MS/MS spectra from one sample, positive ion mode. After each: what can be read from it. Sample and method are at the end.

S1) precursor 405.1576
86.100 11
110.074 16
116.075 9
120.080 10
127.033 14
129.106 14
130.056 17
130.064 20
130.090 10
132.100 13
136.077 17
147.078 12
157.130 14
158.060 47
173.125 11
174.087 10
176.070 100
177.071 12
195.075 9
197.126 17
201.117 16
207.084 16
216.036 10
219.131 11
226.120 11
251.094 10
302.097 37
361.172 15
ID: Low-mass fragments fit 174.087 C6H12N3O3+, 130.064 C9H8N+, 120.080 C8H10N+. No formula scored well. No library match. Retention 124 s.

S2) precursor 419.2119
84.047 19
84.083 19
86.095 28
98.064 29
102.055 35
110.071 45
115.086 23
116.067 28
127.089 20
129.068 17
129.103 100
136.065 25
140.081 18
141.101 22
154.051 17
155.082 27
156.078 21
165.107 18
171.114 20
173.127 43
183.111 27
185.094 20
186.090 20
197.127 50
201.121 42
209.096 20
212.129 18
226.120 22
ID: Low-mass fragments fit 115.086 C5H11N2O+, 102.055 C4H8NO2+. No formula scored well. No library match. Retention 148 s.

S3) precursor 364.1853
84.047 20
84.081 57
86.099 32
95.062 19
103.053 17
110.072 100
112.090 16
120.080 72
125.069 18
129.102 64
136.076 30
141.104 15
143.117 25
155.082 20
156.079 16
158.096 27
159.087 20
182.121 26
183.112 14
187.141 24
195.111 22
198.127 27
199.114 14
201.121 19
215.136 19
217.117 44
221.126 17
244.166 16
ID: Ion formula probably C18H26N3O5+. Confidence 0.52. Retention 173 s.
Peak formulas, by exact mass: 244.166 C11H22N3O3+ (C7H4O2 lost); 198.127 C14H16N+ (C4H10N2O5 lost); 183.112 C9H15N2O2+ (C9H11NO3 lost); 158.096 C11H12N+; 155.082 C7H11N2O2+; 143.117 C7H15N2O+; 136.076 C8H10NO+; 129.102 C6H13N2O+; 120.080 C8H10N+; 84.081 C5H10N+
Possible structures for C18H25N3O5 [M+H]+ (probability): Phe-Thr-Pro, CC(O)C(NC(=O)C(N)Cc1ccccc1)C(=O)N1CCCC1C(=O)O (0.08); CC(=O)NCCCCC(NC(=O)CNC(=O)Cc1ccccc1)C(=O)O (0.06); other (0.86)

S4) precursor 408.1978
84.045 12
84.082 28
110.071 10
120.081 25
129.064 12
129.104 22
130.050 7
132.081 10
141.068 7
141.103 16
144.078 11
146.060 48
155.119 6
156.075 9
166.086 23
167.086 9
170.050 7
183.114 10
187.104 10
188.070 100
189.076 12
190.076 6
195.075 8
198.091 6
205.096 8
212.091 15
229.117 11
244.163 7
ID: Low-mass fragments fit 141.103 C7H13N2O+, 132.081 C9H10N+, 130.050 C5H8NO3+, 120.081 C8H10N+, 84.045 C4H6NO+. No formula scored well. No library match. Retention 139 s.

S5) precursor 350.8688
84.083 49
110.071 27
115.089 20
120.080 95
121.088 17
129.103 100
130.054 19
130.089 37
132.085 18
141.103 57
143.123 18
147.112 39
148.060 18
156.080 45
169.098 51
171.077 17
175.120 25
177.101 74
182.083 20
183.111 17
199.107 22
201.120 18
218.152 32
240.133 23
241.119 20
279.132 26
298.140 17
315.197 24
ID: Low-mass fragments fit 147.112 C6H15N2O2+, 141.103 C7H13N2O+, 129.103 C6H13N2O+, 120.080 C8H10N+, 110.071 C5H8N3+. No formula scored well. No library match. Retention 142 s.

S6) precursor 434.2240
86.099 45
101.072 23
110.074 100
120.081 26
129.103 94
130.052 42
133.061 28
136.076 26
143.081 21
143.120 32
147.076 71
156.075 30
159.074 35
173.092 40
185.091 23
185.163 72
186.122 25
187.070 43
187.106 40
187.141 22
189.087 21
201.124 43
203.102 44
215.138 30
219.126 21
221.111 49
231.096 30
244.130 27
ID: Low-mass fragments fit 173.092 C7H13N2O3+, 147.076 C5H11N2O3+, 143.081 C6H11N2O2+, 136.076 C8H10NO+, 120.081 C8H10N+. No formula scored well. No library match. Retention 149 s.

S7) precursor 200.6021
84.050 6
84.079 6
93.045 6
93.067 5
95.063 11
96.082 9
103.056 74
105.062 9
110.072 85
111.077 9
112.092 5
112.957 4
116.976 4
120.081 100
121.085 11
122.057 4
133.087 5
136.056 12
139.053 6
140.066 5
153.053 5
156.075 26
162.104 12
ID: No formula scored well. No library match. Retention 145 s.

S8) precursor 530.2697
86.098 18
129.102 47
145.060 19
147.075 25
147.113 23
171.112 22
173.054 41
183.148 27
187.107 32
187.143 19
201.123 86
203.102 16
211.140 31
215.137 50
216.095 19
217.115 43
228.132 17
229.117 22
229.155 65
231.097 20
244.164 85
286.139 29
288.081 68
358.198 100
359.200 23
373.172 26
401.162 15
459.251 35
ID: Low-mass fragments fit 129.102 C6H13N2O+. No formula scored well. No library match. Retention 174 s.

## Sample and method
Organism or sample type: Mus musculus
Instrument: maXis 4G
Material: duodenum
Treatment: glycocholic acid gavage
Extract: methanol-water (7:3)
Title: Bile acids gavage experiment
